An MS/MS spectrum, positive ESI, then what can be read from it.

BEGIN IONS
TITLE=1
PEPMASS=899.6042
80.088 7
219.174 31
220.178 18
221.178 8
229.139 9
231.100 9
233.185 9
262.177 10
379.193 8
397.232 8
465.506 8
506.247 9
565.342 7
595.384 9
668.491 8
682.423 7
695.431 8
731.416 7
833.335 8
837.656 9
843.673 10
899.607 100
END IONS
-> A weak lead: PI 40:3, C49H89O13P, [M+H-H2O]+. Retention time: 10.1 min.
Peaks:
  899.607 = precursor
  731.416 = C37H64O12P+ loss of C12H24
  595.384 = C33H55O9+
  565.342 = C31H49O9+
  465.506 = C32H65O+
  379.193 = C24H27O4+
  219.174 = C15H23O+

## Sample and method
Study organism: Homo sapiens
Acquired on: maXis
Preparation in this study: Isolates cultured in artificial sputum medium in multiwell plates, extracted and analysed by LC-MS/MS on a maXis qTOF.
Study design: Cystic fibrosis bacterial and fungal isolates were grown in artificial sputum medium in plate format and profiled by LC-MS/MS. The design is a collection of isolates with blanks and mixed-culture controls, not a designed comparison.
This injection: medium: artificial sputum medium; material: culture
Data set: CF Strains ASM Media
